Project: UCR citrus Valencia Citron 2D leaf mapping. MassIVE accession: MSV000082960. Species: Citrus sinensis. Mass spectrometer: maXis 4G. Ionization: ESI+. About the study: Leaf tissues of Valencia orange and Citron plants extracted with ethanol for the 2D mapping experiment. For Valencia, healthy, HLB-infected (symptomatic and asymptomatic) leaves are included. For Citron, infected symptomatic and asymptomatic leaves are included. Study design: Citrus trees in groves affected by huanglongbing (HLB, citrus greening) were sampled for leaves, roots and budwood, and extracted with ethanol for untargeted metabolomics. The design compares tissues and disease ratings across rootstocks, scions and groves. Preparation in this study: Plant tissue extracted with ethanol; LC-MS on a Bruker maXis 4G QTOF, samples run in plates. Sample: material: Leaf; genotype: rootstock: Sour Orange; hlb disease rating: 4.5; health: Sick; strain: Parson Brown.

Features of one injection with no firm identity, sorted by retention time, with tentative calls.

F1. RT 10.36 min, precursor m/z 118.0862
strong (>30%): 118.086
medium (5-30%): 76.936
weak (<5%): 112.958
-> The ion is C5H12NO2+. A better scan would help confirm this.

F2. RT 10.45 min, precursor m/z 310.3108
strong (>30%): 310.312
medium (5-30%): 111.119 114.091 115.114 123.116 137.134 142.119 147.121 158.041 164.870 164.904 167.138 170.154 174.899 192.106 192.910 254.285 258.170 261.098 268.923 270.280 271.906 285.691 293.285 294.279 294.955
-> Best ion formula, uncertain: C20H40NO+.

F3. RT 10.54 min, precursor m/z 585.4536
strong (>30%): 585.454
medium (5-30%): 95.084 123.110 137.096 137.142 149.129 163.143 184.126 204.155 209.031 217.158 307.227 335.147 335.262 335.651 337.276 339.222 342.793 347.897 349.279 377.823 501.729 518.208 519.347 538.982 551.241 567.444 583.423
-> Neutral losses: H2O to 567.444. By mass alone: 163.143 C7H19N2O2+.

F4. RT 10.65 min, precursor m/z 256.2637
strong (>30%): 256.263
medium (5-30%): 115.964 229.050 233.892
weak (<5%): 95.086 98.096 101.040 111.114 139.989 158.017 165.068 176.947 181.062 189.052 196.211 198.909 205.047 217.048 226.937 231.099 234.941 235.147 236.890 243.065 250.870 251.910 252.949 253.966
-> Best ion formula, uncertain: C16H34NO+. A better scan would help confirm this.

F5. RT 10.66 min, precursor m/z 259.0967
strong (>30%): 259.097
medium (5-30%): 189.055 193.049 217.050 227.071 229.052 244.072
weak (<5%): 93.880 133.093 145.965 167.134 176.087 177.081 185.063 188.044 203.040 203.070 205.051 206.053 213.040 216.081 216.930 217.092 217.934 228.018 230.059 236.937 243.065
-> C15H15O4+; most likely C15H14O4 as [M+H]+. No structure assigned.

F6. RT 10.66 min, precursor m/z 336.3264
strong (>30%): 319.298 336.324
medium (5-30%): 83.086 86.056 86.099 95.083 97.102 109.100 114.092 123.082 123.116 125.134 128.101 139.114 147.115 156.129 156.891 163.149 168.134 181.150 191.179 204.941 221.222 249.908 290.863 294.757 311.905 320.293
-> Best ion formula, uncertain: C22H42NO+.

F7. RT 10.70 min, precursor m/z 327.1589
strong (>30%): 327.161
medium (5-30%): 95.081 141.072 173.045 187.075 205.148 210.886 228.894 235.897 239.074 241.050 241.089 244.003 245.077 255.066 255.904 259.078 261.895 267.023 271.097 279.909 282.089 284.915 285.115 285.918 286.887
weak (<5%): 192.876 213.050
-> Best ion formula, uncertain: C20H23O4+. A better scan would help confirm this.

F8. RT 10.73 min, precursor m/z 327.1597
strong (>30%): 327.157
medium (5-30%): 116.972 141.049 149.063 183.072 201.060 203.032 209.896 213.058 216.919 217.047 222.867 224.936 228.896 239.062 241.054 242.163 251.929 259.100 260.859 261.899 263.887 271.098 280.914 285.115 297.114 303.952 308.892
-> Best ion formula, uncertain: C20H23O4+.

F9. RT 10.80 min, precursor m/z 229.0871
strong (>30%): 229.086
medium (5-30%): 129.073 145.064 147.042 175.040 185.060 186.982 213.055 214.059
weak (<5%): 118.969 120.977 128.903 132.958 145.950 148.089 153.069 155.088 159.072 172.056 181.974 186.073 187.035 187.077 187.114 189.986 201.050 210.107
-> Best ion formula, uncertain: C14H13O3+.

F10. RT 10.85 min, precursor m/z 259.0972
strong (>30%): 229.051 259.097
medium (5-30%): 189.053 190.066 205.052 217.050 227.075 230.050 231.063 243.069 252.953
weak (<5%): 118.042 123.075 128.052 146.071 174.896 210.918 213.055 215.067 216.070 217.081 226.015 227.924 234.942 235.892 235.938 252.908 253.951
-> Best ion formula, uncertain: C15H15O4+.

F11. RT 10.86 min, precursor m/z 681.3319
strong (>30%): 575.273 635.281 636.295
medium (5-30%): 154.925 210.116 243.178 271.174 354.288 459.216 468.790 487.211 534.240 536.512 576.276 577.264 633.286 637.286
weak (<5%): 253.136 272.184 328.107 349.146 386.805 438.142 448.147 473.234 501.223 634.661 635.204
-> Best ion formula, uncertain: C39H45N4O7+. (p = 0.65).
Peaks:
  271.174 C12H23N4O3+
  272.184 C14H26NO4+
  328.107 C20H14N3O2+
  354.288 C23H36N3+
  438.142 C26H20N3O4+
  448.147 C24H22N3O6+
  635.281 C37H39N4O6+ (C2H6O lost)

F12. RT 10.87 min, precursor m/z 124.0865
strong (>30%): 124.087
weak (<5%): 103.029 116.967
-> Best ion formula, uncertain: C6H10N3+. A better scan would help confirm this.

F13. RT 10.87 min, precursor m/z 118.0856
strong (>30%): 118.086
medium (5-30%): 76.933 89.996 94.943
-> Best ion formula, uncertain: C5H12NO2+.

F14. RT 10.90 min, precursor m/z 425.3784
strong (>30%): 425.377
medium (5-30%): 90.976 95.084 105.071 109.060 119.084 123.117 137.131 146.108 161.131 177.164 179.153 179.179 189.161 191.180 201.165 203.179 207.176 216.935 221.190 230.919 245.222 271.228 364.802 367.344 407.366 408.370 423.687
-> Best ion formula, uncertain: C30H49O+.

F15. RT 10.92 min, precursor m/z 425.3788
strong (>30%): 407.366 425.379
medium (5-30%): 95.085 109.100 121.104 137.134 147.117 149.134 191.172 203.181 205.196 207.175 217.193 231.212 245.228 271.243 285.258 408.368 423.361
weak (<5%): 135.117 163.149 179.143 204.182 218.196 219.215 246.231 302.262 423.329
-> C30H49O+; most likely C30H48O as [M+H]+. No structure assigned. (p = 0.84).
Peaks:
  95.085 C7H11+
  109.100 C8H13+
  135.117 C10H15+
  147.117 C11H15+
  163.149 C12H19+
  179.143 C12H19O+
  205.196 C15H25+
  207.175 C14H23O+
  217.193 C16H25+
  231.212 C17H27+ (C13H22O lost)
  245.228 C18H29+ (C12H20O lost)
  271.243 C20H31+ (C10H18O lost)
  285.258 C21H33+ (C9H16O lost)
  407.366 C30H47+ (H2O lost)
  425.379 C30H49O+ precursor
Ranked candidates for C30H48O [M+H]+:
  Urs-12-en-3-one, CC1CCC2(C)CCC3(C)C(=CCC4C5(C)CCC(=O)C(C)(C)C5CCC43C)C2C1C 6%
  CC1(C)CCC2(C)CCC3(C)C(=CC=C4C5(C)CCC(O)C(C)(C)C5CCC43C)C2C1 5%
  other 89%

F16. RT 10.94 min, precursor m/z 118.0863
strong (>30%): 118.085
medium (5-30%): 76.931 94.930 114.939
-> The ion is C5H12NO2+.

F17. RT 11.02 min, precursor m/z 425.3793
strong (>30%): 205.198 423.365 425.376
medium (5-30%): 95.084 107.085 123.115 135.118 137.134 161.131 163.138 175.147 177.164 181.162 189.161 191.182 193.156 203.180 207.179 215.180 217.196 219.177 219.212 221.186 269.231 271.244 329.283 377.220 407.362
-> The ion is C30H49O+.

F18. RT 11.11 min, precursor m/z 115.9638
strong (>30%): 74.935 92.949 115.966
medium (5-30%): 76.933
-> Reads as inorganic or metal-containing ion. (p = 0.80)

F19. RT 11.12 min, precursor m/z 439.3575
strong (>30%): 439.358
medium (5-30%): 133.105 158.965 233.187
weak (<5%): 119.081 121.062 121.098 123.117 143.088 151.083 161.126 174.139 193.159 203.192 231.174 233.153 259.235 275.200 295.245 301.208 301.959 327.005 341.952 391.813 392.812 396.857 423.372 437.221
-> Best ion formula, uncertain: C30H47O2+. A better scan would help confirm this.
